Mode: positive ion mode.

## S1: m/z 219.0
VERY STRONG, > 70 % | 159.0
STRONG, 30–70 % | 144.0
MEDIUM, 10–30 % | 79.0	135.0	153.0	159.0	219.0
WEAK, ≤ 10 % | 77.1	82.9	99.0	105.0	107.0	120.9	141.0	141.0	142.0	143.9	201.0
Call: Likely inorganic or metal-containing ion. This scan alone may not settle the call. RT = 1.0 min

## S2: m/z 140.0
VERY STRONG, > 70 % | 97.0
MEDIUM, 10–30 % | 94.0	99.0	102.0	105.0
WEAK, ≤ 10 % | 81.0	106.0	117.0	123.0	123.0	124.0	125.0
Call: Ion formula probably C2H7NO4P+. This scan alone may not settle the call. RT = 0.6 min

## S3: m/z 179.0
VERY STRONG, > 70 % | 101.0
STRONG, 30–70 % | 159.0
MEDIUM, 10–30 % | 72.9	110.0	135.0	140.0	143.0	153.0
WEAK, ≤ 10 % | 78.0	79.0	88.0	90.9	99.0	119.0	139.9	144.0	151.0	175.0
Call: Ion formula probably C4H12NaO2S2+. This scan alone may not settle the call. RT = 1.1 min

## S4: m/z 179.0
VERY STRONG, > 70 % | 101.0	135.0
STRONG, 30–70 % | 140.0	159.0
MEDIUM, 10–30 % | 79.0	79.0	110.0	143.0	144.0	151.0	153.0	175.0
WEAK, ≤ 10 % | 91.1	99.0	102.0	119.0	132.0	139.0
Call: Likely inorganic or metal-containing ion. This scan alone may not settle the call. RT = 1.0 min

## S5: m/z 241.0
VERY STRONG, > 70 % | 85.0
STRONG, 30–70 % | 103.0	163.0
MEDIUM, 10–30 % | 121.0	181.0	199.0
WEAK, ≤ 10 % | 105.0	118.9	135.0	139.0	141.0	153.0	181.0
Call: Likely inorganic or metal-containing ion. This scan alone may not settle the call. RT = 1.2 min

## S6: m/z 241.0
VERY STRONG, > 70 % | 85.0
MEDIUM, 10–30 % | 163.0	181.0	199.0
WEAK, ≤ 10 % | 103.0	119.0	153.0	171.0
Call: Likely inorganic or metal-containing ion. RT = 0.6 min

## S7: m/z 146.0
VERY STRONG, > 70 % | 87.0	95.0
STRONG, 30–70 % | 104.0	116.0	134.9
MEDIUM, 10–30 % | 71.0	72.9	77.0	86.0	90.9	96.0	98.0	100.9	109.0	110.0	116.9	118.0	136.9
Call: Likely inorganic or metal-containing ion. This scan alone may not settle the call. RT = 0.8 min

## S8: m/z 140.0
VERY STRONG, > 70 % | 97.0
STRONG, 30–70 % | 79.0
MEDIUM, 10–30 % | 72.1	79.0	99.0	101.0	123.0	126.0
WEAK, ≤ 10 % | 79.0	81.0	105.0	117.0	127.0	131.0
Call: Ion formula probably C2H7NO4P+. RT = 0.6 min

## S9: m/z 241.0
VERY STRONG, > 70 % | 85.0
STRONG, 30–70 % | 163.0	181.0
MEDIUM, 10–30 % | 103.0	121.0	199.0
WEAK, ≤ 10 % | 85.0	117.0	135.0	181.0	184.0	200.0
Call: Likely inorganic or metal-containing ion. RT = 0.7 min

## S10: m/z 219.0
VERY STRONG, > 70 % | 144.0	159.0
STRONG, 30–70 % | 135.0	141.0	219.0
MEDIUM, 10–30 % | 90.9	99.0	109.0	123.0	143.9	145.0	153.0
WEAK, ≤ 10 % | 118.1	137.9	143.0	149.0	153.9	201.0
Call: Likely inorganic or metal-containing ion. This scan alone may not settle the call. RT = 0.7 min

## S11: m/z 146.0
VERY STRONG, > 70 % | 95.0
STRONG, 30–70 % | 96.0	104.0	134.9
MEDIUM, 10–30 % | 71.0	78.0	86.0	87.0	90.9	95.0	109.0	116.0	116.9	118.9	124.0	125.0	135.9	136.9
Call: Likely inorganic or metal-containing ion. This scan alone may not settle the call. RT = 0.7 min

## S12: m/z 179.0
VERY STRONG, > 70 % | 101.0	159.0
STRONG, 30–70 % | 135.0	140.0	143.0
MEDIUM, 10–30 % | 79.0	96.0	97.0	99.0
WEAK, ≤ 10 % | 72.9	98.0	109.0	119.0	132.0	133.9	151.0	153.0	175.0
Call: Likely inorganic or metal-containing ion. This scan alone may not settle the call. RT = 0.9 min

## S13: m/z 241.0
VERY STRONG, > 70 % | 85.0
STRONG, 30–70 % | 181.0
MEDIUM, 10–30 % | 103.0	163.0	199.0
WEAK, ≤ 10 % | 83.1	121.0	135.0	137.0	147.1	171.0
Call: Likely inorganic or metal-containing ion. RT = 0.9 min

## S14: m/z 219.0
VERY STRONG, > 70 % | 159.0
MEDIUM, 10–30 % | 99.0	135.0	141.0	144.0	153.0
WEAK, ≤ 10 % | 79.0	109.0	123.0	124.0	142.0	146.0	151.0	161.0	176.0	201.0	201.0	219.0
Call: Likely inorganic or metal-containing ion. This scan alone may not settle the call. RT = 0.7 min

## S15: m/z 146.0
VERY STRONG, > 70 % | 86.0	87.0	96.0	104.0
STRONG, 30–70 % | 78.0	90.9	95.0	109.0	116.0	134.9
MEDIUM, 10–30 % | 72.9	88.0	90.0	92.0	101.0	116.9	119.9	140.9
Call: Likely inorganic or metal-containing ion. This scan alone may not settle the call. RT = 0.8 min

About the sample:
Instrument: Maxis II HD Bruker q-TOF
Study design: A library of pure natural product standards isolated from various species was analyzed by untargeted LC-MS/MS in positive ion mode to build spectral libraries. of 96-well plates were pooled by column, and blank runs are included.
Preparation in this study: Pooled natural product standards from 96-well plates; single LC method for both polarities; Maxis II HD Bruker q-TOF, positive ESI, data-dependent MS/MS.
Run type: standard
Study: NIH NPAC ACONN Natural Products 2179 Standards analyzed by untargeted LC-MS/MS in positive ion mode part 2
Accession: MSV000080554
